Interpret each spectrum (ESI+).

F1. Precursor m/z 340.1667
340.1651:100[C19H22N3O3+ (precursor)] 234.1248:68 212.1185:17[C13H14N3+] 116.0697:13[C5H10NO2+] 168.0536:9[C10H6N3+] 107.0478:8[C7H7O+] 235.1281:7 206.1284:6[C11H16N3O+] 186.1053:5 233.1202:5 195.0945:4 86.0982:4 213.1240:4 207.0744:3[C10H11N2O3+] 143.0754:3 214.1270:3 192.0742:3 91.0544:3[C7H7+]
Assignment: Tentative composition C19H22N3O3+. Retention 2.9 min.

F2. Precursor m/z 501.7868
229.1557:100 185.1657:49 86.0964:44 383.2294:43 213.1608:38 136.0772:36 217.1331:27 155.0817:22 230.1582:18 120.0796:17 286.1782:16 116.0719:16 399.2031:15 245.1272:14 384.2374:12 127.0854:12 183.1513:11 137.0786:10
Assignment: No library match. No formula scored well. Small ions: 116.0719 C5H10NO2+, 86.0964 C5H12N+. Commonly read as 86.0964 (leucine or isoleucine immonium), though other structures fit. Retention 2.9 min.

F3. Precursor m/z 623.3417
229.1555:100[C11H21N2O3+] 212.1043:34 395.1942:28[C18H27N4O6+] 245.9358:24 86.0953:24[C5H12N+] 440.2492:21 393.9667:20 247.9366:20 606.3112:17[C29H44N5O9+ (loss of NH3)] 230.1595:17 281.1549:17 413.9765:15 378.1674:14[C18H24N3O6+] 558.0214:13 456.0019:13 475.9952:13 243.9400:13 167.0859:12[C13H11+]
Assignment: C29H47N6O9+; most likely C29H46N6O9 as [M+H]+. No structure assigned. Retention 2.9 min.

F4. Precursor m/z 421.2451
207.1126:100[C11H15N2O2+] 151.1239:82[C9H15N2+] 215.1399:65[C10H19N2O3+] 179.1189:14[C10H15N2O+] 208.1181:12 229.1546:7[C11H21N2O3+] 216.1427:7 152.1283:7 116.0675:6 86.0949:5[C5H12N+] 158.0629:5 130.0653:4[C9H8N+]
Assignment: C21H33N4O5+; most likely C21H32N4O5 as [M+H]+. No structure assigned. Class: Carboxylic acids and derivatives. Retention 3.0 min.

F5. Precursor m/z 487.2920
215.1397:100[C10H19N2O3+] 132.0806:85[C9H10N+] 188.1439:77[C13H18N+] 487.2910:72[C26H39N4O5+ (precursor)] 273.1602:57[C16H21N2O2+] 374.2080:38 245.1648:38[C15H21N2O+] 216.1436:21 229.1348:15[C14H17N2O+] 117.0550:12[C5H9O3+] 133.0844:12 189.1462:12 116.0728:11 272.1617:10 105.0693:9[C8H9+] 274.1628:9 375.2157:9 145.0872:8[C7H13O3+]
Assignment: C26H39N4O5+; most likely C26H38N4O5 as [M+H]+. No structure assigned. Retention 3.0 min.

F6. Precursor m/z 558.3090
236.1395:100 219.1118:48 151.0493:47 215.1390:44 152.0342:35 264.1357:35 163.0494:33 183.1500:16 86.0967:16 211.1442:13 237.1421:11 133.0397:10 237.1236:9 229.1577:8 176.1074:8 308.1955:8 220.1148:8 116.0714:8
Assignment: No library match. No formula scored well. Small ions: 116.0714 C5H10NO2+, 86.0967 C5H12N+. Commonly read as 86.0967 (leucine or isoleucine immonium), though other structures fit. Retention 3.0 min.

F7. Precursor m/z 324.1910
324.1909:100[C16H26N3O4+ (precursor)] 179.1169:45[C10H15N2O+] 207.1132:17[C11H15N2O2+] 137.0728:10 151.1260:10 150.0779:8 138.0777:7 167.1197:6 208.1140:6 284.1075:5 120.0782:4 303.1208:4 178.0417:4 151.0826:4 293.1033:4 167.0859:3[C13H11+] 180.1142:3 137.1091:3
Assignment: C16H26N3O4+; most likely C16H25N3O4 as [M+H]+. No structure assigned. Class: Carboxylic acids and derivatives. A better scan would help confirm this. Retention 3.0 min.

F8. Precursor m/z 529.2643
255.1124:100[C15H15N2O2+] 227.1171:67[C14H15N2O+] 283.1072:52[C16H15N2O3+] 130.0648:42[C9H8N+] 229.1551:25[C11H21N2O3+] 380.1609:16 256.1159:10 284.1111:10 228.1207:9 131.0652:4
Assignment: Tentative composition C27H37N4O7+. Another ion of the same compound would help confirm this. Retention 3.0 min.

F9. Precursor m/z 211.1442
211.1445:100[C11H19N2O2+ (precursor)] 86.0956:11[C5H12N+] 183.1469:4[C10H19N2O+ (loss of CO)] 154.0709:3 184.1470:3 167.1533:2[C10H19N2+ (loss of CO2)] 104.9724:2 100.0780:2 110.0770:1 135.1148:1 138.0924:1[C8H12NO+ (loss of C3H7NO)] 145.0650:1 98.0578:1 189.0854:1 164.1109:1 81.0702:1[C6H9+] 156.0848:1 99.0519:1
Assignment: Tentatively Cyclo(proline-leucine), CC(C)CC1NC(=O)C2CCCN2C1=O or a related isomer (C11H18N2O2, [M+H]+). Retention 3.1 min.
Candidates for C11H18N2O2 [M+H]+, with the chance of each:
  Cyclo(proline-leucine), CC(C)CC1NC(=O)C2CCCN2C1=O: 34%
  CCCCC1NC(=O)C2CCCN2C1=O: 8%
  none of these: 58%

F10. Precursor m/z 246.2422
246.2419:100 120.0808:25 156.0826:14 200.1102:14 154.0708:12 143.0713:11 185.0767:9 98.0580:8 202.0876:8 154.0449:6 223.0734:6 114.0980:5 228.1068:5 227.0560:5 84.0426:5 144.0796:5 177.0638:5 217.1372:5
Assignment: Ion formula C14H32NO2+; adduct and structure open. A better scan would help confirm this. Retention 3.1 min.

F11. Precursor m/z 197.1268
197.1296:100[C10H17N2O2+ (precursor)] 149.1085:30[C9H13N2+ (loss of CH4O2)] 154.0692:14 123.0894:13 98.0604:7[C5H8NO+ (loss of C5H9NO)] 169.1335:6[C9H17N2O+ (loss of CO)] 139.0844:5 136.0976:5 180.1022:5[C10H14NO2+ (loss of NH3)] 178.0888:5 150.1075:5 124.1119:4[C8H14N+ (loss of C2H3NO2)] 121.0772:4[C7H9N2+ (loss of C3H8O2)] 99.0892:3 109.0764:3[C6H9N2+ (loss of C4H8O2)] 122.0833:3 152.0926:3 123.0692:3
Assignment: C10H17N2O2+; most likely C10H16N2O2 as [M+H]+. No structure assigned. A better scan would help confirm this. Retention 3.1 min.

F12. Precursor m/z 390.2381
277.1558:100 188.1429:84[C13H18N+] 132.0797:45[C9H10N+] 390.2397:39[C21H32N3O4+ (precursor)] 273.1575:33[C16H21N2O2+] 245.1642:31[C15H21N2O+] 120.0819:20[C8H10N+] 278.1608:17 130.0654:10[C9H8N+] 117.0550:9[C5H9O3+] 189.1462:7 115.0509:6[C4H7N2O2+] 217.1669:6 159.1004:4[C8H15O3+] 246.1673:4
Assignment: Tentative composition C21H32N3O4+. Retention 3.1 min.

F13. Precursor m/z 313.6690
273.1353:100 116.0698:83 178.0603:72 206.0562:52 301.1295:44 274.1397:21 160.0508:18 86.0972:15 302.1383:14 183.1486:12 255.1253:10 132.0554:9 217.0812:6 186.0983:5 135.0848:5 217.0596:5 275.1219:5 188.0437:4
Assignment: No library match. No formula scored well. Small ions: 86.0972 C5H12N+. Retention 3.2 min.

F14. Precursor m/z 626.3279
273.1351:100 301.1301:68 211.1436:56[C11H19N2O2+] 326.2066:53 206.0546:53[C9H8N3O3+] 178.0604:49[C8H8N3O2+] 398.1835:39[C20H24N5O4+] 183.1491:36[C10H19N2O+] 229.1540:22[C11H21N2O3+] 623.0297:20 399.1808:17[C23H27O6+] 327.2081:15 274.1378:13 511.2668:12 116.0703:11[C5H10NO2+] 160.0497:11[C8H6N3O+] 188.0443:10[C9H6N3O2+] 302.1327:6
Assignment: C31H44N7O7+; most likely C31H43N7O7 as [M+H]+. No structure assigned. Retention 3.2 min.

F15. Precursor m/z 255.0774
181.0747:100[C12H9N2+ (loss of C2H2O3)] 255.0770:95[C14H11N2O3+ (precursor)] 227.0824:83[C13H11N2O2+ (loss of CO)] 154.0663:36[C11H8N+] 209.0716:16[C13H9N2O+ (loss of CH2O2)] 212.9623:13 188.9608:12 243.0711:11 179.0604:11[C12H7N2+ (loss of C2H4O3)] 169.1220:10 227.1249:9 164.0477:9 195.1120:9 238.0721:9 239.1494:9 155.0627:9 108.0431:8[C6H6NO+] 227.0019:8
Assignment: C14H11N2O3+; most likely C14H10N2O3 as [M+H]+. No structure assigned. Retention 3.2 min.
Candidates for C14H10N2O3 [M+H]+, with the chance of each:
  7-amino-4-oxo-1H-benzo[h]quinoline-2-carboxylic acid, Nc1cccc2c1ccc1c(=O)cc(C(=O)O)[nH]c12: 9%
  Cc1ccc2ccc3c(=O)cc(C(=O)O)[nH]c3c2n1 (in silico): 7%
  Cc1cc(=O)c2ccc3ccc(C(=O)O)nc3c2[nH]1 (in silico): 3%
  none of these: 81%

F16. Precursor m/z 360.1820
360.1818:100[C20H26NO5+ (precursor)] 270.1494:58[C17H20NO2+ (loss of C3H6O3)] 300.1577:54[C18H22NO3+ (loss of C2H4O2)] 156.0818:36[C11H10N+] 296.1687:34 103.0389:34[C4H7O3+] 167.0756:25 155.0782:23 258.1514:23 116.0711:19[C5H10NO2+] 282.1484:19[C18H20NO2+ (loss of C2H6O3)] 181.0869:18[C10H13O3+] 185.0821:17[C9H13O4+] 254.1541:16[C17H20NO+] 182.0937:15 212.1436:15[C15H18N+] 254.1333:14 224.1502:13
Assignment: Tentative composition C20H26NO5+. Retention 3.2 min.

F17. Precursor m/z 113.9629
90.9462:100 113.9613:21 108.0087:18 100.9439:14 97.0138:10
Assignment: Likely inorganic or metal-containing ion. A better scan would help confirm this. Retention 3.3 min.

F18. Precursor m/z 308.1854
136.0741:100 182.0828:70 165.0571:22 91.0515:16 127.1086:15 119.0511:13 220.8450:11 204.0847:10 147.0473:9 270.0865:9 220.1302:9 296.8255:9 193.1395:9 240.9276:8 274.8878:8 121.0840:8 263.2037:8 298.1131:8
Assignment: Ion formula C17H26NO4+; adduct and structure open. A better scan would help confirm this. Retention 3.3 min.

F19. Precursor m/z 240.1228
198.1137:100[C10H16NO3+ (loss of C2H2O)] 142.0177:11 187.0985:10 211.9417:10 198.0872:9 153.1023:8 83.0260:8 183.9147:8 96.0530:7 89.0606:7[C4H9O2+] 124.1079:7 152.0977:7 191.0750:6 199.1268:6 215.9946:6 96.0328:5
Assignment: C12H18NO4+; most likely C12H17NO4 as [M+H]+. No structure assigned. Class: Carboxylic acids and derivatives. A better scan would help confirm this. Retention 3.3 min.

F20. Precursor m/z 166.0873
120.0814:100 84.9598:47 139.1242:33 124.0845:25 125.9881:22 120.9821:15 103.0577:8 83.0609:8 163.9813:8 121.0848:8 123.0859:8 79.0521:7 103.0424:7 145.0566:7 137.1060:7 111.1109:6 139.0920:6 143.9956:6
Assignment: Ion formula C9H12NO2+; adduct and structure open. Retention 3.4 min.

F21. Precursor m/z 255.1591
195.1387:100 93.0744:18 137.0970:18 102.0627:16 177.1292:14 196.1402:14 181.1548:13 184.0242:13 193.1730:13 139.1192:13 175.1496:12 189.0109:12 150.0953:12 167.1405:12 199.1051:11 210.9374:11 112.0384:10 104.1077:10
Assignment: Tentative composition C14H23O4+. Retention 3.4 min.

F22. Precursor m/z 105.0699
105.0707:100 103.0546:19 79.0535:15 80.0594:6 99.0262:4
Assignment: Ion formula C8H9+; adduct and structure open. Retention 3.6 min.

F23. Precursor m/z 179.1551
179.1543:100[C11H19N2+ (precursor)] 123.0925:37[C7H11N2+ (loss of C4H8)] 122.0844:9 124.0907:7 177.0788:4 140.9919:3 137.0878:3 147.0840:3 131.0588:3 136.0991:3 164.0485:3 121.0744:2[C7H9N2+ (loss of C4H10)] 165.1027:2 147.1343:2 153.1431:2 107.0652:2 135.0790:2 117.9548:2
Assignment: C11H19N2+; most likely C11H18N2 as [M+H]+. No structure assigned. Retention 3.7 min.
Candidates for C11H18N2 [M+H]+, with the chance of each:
  Cc1cnc(C)c(CCC(C)C)n1: 17%
  5-Isopentyl-2,3-dimethylpyrazine, Cc1ncc(CCC(C)C)nc1C: 7%
  CC(C)Cc1cnc(C(C)C)cn1: 4%
  3,5-dimethyl-2-pentylpyrazine, CCCCCc1ncc(C)nc1C: 3%
  none of these: 69%

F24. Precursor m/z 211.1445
211.1443:100[C11H19N2O2+ (precursor)] 86.0970:23[C5H12N+] 98.0609:10[C5H8NO+] 154.0732:7 183.1425:7 155.1537:6[C9H19N2+ (loss of C2O2)] 114.0907:5[C6H12NO+ (loss of C5H7NO)] 138.1159:4 189.0628:4 110.0720:2 109.0964:2 197.1092:2 168.9371:2 206.0741:2 126.0152:2 168.1320:2 189.0012:2 182.9964:2
Assignment: C11H19N2O2+; most likely C11H18N2O2 as [M+H]+. No structure assigned. Retention 3.8 min.

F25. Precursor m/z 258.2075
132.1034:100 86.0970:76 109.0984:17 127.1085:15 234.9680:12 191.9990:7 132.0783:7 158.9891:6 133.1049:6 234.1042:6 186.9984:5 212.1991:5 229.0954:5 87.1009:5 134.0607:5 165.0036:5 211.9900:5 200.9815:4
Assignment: Ion formula C14H28NO3+; adduct and structure open. A better scan would help confirm this. Retention 3.8 min.

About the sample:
Species named by the depositors: Escherichia coli
Mass spectrometer: maXis 4G
Sample: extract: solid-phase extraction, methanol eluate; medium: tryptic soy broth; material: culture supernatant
Study: AMG Bloom Attack
